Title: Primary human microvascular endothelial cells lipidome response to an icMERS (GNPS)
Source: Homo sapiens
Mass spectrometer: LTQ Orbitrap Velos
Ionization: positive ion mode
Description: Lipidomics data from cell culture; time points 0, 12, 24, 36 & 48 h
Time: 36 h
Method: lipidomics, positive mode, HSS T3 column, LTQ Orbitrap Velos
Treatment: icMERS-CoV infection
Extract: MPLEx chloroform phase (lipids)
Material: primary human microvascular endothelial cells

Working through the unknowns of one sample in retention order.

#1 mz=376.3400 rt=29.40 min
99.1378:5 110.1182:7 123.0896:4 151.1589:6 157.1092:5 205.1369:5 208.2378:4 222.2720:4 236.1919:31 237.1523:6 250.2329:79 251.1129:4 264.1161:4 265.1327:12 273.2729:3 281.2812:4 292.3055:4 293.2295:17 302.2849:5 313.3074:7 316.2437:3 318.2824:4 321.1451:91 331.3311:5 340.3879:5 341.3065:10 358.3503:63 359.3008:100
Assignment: Ion formula probably C21H46NO4+.

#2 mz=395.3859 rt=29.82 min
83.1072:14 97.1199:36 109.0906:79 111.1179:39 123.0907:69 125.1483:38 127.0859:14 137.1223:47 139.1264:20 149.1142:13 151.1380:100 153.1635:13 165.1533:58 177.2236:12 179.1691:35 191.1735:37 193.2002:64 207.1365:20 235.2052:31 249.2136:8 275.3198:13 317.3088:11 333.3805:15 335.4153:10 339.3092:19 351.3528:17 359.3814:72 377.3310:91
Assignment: Composition C26H51O2+; not identified further. This scan alone may not settle the call. Some main peaks are unassigned, so the spectrum may be mixed.

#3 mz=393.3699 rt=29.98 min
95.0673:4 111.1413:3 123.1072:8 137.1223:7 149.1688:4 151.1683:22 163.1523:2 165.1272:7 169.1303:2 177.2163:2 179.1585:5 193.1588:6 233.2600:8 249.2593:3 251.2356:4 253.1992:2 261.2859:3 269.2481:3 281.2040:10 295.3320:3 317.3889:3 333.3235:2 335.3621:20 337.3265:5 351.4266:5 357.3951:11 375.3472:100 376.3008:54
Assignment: Ion formula probably C26H49O2+. This scan alone may not settle the call. Some main peaks are unassigned, so the spectrum may be mixed.

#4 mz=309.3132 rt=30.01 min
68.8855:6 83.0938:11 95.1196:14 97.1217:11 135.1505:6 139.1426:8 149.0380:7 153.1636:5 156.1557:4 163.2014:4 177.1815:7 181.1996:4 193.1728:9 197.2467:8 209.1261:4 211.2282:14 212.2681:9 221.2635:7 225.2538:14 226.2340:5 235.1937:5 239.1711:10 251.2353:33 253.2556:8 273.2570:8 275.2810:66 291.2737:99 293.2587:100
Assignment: Composition C21H41O+; not identified further. This scan alone may not settle the call. Some main peaks are unassigned, so the spectrum may be mixed.

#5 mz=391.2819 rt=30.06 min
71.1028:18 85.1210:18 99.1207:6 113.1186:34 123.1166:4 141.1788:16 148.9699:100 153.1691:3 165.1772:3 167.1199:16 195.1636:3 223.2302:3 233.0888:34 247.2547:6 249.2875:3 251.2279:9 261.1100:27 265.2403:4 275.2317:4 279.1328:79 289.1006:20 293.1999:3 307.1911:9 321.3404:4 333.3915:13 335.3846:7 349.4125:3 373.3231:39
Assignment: Ion formula probably C24H39O4+. This scan alone may not settle the call. Some main peaks are unassigned, so the spectrum may be mixed.

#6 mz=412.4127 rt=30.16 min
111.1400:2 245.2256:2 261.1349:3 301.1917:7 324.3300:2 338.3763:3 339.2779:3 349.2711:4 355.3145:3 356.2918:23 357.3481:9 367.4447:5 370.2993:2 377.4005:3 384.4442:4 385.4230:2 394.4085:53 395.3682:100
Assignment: Ion formula probably C26H54NO2+. Some main peaks are unassigned, so the spectrum may be mixed.

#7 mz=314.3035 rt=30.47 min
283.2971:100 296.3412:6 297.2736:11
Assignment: Composition C19H40NO2+; not identified further.

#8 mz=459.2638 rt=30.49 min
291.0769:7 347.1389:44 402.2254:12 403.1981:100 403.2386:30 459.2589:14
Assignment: Tentative formulas, best first: C29H35N2O3+ 0.25.

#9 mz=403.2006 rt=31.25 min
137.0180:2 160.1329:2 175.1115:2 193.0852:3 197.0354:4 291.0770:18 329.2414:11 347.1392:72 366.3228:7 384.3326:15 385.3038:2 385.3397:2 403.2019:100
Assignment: Ion formula probably C23H32O4P+.
Assigned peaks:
  403.2019 C23H32O4P+ precursor
  347.1392 C19H24O4P+
  291.0770 C15H16O4P+
  197.0354 C9H10O3P+
Chance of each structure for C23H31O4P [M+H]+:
  Cc1cc2c(c(C(C)(C)C)c1)OP(=O)(O)Oc1c(cc(C)cc1C(C)(C)C)C2 0.23
  none of these 0.77

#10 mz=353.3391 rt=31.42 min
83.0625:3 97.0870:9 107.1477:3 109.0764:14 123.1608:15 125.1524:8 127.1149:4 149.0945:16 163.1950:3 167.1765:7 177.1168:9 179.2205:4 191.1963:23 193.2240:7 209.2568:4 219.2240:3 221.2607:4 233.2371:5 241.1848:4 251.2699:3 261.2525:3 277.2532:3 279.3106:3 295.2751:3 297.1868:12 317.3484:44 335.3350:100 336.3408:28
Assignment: Composition C23H45O2+; not identified further. This scan alone may not settle the call. Some main peaks are unassigned, so the spectrum may be mixed.

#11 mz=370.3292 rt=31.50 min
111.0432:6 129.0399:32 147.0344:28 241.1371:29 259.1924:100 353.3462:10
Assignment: Ion formula probably C22H44NO3+. This scan alone may not settle the call. Some main peaks are unassigned, so the spectrum may be mixed.

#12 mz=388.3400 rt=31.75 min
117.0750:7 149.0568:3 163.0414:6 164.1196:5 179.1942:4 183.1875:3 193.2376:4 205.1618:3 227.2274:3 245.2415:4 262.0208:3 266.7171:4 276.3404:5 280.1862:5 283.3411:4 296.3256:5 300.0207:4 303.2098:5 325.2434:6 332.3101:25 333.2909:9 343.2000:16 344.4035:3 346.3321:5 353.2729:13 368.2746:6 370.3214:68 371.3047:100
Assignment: Ion formula probably C22H46NO4+. This scan alone may not settle the call.

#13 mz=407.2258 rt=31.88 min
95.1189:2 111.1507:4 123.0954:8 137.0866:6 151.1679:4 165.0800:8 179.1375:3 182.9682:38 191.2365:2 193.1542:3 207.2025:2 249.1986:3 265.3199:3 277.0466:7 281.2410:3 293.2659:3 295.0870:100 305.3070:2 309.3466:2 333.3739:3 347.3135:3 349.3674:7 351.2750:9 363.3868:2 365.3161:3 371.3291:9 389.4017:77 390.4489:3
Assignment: Ion formula probably C20H39O4S2+. This scan alone may not settle the call. Some main peaks are unassigned, so the spectrum may be mixed.

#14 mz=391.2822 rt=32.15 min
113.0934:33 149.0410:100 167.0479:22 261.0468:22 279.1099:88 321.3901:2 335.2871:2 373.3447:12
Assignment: Ion formula probably C24H39O4+. This scan alone may not settle the call. Some main peaks are unassigned, so the spectrum may be mixed.

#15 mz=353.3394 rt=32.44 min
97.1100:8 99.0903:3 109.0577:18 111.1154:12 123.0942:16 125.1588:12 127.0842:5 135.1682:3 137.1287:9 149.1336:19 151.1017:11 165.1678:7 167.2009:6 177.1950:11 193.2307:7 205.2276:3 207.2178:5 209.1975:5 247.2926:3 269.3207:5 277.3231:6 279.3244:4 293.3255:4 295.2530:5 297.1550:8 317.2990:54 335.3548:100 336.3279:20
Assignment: Composition C23H45O2+; not identified further. This scan alone may not settle the call. Some main peaks are unassigned, so the spectrum may be mixed.

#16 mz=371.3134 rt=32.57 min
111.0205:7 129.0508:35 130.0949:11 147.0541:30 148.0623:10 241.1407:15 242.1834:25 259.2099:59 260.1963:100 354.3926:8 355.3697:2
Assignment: [M+H]+ of C22H42O4; a weak lead is Di(2-ethylhexyl) adipate, CCCCC(CC)COC(=O)CCCCC(=O)OCC(CC)CCCC or something close to it. Some main peaks are unassigned, so the spectrum may be mixed.

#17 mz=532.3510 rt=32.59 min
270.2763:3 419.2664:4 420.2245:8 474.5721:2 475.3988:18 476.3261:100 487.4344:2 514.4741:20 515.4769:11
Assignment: Ion formula probably C31H51NO4P+. This ion alone may not settle the call.
Assigned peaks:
  476.3261 C28H47NO3P+

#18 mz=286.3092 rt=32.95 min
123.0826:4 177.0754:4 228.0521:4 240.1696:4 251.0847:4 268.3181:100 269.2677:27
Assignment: Ion formula probably C18H40NO+.

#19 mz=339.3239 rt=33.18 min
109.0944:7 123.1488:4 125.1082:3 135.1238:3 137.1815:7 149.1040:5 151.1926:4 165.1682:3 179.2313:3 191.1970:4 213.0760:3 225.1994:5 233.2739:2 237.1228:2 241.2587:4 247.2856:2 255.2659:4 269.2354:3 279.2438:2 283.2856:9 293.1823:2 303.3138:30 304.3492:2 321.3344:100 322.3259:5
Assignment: Ion formula probably C22H43O2+. Some main peaks are unassigned, so the spectrum may be mixed.
